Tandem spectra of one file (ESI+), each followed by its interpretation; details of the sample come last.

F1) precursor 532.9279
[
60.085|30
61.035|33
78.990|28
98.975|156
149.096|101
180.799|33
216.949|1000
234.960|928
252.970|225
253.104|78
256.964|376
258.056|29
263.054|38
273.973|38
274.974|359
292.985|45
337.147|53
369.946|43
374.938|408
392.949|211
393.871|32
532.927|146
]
Likely inorganic or metal-containing ion. Eluted at 10.3 min. Energy setting: 35.

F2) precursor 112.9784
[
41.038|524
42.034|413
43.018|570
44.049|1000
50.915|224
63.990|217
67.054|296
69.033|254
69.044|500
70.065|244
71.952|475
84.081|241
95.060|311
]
Formula: undetermined. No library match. Eluted at 10.5 min. Energy setting: 35.

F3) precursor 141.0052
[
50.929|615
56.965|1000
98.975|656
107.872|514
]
Likely inorganic or metal-containing ion. Eluted at 10.6 min. Energy setting: 35.

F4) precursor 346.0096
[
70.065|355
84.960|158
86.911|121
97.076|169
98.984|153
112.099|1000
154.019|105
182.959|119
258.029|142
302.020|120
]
Low-mass fragments fit 97.076 C5H9N2+, 70.065 C4H8N+. Formula: undetermined. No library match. Eluted at 10.7 min. Energy setting: 35.

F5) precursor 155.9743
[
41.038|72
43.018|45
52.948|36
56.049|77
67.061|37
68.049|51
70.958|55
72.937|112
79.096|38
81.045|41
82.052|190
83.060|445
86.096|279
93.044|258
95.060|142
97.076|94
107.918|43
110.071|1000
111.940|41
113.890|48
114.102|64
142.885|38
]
Formula: undetermined. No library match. Eluted at 10.8 min. Energy setting: 35.

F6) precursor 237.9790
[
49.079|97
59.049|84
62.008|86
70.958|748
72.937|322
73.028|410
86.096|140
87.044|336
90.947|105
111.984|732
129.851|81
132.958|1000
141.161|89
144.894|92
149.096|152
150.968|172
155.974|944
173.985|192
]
Likely inorganic or metal-containing ion. Eluted at 10.8 min. Energy setting: 35.

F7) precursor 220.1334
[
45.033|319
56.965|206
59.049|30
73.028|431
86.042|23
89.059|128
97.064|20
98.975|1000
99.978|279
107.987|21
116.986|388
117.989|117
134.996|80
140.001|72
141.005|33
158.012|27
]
Low-mass fragments fit 89.059 C4H9O2+, 73.028 C3H5O2+, 45.033 C2H5O+. Formula: undetermined. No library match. Eluted at 11.8 min. Energy setting: 35.

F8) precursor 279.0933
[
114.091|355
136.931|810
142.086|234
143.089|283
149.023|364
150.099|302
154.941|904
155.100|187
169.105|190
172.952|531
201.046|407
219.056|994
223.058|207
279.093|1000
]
Losses from the precursor: C6H6 to 201.046. Low-mass fragments fit 142.086 C7H12NO2+, 114.091 C6H12NO+. Formula: undetermined. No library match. The spectrum may be mixed. Eluted at 11.9 min. Energy setting: 35.

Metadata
Species: Homo sapiens
Acquired on: Thermo Orbitrap Fusion Lumos Tribrid
Time: day 28 after CAR T infusion
Method: HILIC positive
Clinical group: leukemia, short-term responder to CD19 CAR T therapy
Treatment: CD19 CAR T cell therapy
Material: bone marrow serum
Run details: sample source: Bone marrow serum
Data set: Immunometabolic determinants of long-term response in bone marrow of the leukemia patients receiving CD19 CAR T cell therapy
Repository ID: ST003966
